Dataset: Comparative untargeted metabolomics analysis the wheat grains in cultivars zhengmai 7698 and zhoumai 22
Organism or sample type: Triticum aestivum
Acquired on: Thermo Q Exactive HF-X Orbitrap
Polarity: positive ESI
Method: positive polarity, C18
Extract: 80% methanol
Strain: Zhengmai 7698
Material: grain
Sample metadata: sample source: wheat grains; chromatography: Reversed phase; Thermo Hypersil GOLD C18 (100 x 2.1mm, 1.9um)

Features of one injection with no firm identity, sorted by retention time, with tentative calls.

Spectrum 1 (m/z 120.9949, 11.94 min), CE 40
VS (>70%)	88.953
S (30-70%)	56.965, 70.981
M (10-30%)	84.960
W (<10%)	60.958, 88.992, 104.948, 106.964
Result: Likely inorganic or metal-containing ion. The spectrum may be mixed.

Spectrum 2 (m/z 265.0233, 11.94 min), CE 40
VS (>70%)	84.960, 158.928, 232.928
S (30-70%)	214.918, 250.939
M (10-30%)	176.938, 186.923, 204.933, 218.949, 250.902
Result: Likely inorganic or metal-containing ion. The spectrum may be mixed.

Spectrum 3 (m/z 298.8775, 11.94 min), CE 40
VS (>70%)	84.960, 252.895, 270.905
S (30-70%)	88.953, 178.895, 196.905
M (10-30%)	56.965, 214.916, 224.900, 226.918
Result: Likely inorganic or metal-containing ion. The spectrum may be mixed.

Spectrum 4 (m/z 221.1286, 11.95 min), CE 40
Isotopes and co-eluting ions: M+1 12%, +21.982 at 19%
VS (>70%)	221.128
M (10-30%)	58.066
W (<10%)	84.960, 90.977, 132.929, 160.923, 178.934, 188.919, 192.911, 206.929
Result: Tentative composition C12H17N2O2+.

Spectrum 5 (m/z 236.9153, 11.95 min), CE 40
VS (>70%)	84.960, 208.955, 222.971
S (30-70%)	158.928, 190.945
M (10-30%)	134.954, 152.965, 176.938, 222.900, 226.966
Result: Likely inorganic or metal-containing ion. The spectrum may be mixed.

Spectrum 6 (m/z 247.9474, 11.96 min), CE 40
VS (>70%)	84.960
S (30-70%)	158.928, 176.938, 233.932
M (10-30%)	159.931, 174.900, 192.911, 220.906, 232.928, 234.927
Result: Likely inorganic or metal-containing ion.

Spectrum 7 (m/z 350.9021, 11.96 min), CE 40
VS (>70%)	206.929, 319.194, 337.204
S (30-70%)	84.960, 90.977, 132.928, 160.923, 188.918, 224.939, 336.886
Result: Likely inorganic or metal-containing ion. The spectrum may be mixed.

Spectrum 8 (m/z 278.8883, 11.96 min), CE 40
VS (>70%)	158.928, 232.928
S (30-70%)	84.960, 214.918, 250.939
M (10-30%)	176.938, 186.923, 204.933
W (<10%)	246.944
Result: Likely inorganic or metal-containing ion. The spectrum may be mixed.

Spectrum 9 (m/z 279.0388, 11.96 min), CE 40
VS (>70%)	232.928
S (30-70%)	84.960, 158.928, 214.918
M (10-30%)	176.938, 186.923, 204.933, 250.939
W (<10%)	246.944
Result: Likely inorganic or metal-containing ion. The spectrum may be mixed.

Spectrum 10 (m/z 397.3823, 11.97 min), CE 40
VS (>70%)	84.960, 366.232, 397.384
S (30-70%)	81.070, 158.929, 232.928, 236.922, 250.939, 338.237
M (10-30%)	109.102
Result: Small ions: 109.102 C8H13+, 81.070 C6H9+. The spectrum may be mixed.

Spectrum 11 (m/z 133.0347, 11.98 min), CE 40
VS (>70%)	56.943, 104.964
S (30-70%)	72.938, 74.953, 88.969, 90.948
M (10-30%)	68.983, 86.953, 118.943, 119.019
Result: Likely inorganic or metal-containing ion. A better scan would help confirm this. The spectrum may be mixed.

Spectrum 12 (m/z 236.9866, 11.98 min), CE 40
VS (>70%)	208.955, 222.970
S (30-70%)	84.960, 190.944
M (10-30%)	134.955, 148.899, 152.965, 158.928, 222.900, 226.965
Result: Likely inorganic or metal-containing ion.

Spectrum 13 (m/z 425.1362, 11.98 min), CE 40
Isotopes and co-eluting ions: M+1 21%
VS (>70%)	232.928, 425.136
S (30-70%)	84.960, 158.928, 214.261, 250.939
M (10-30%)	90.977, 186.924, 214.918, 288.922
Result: Unassigned.

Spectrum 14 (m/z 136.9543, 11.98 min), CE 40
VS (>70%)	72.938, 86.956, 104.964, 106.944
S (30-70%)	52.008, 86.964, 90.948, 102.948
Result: Likely inorganic or metal-containing ion. The spectrum may be mixed.

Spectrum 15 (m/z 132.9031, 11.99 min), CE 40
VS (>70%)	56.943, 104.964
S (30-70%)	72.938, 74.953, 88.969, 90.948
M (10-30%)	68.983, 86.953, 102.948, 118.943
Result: Likely inorganic or metal-containing ion. The spectrum may be mixed.

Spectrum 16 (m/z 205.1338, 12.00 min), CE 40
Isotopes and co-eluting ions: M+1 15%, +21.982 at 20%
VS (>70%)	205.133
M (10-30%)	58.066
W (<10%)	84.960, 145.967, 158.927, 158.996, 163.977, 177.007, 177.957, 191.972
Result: Tentative composition C12H17N2O+. The call may need more than this one scan.
Peaks: 58.066 C3H8N+; 205.133 C12H17N2O+ precursor
Structure candidates for C12H16N2O [M+H]+, most likely first: N-Methylcytisine, CN1CC2CC(C1)c1cccc(=O)n1C2 0.36; none of these 0.64

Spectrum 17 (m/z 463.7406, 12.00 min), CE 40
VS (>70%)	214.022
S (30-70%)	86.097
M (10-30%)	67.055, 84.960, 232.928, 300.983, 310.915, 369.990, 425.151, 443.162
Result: Small ions: 86.097 C5H12N+, 67.055 C5H7+. Often a marker: 86.097 (leucine or isoleucine immonium); isomers are possible.
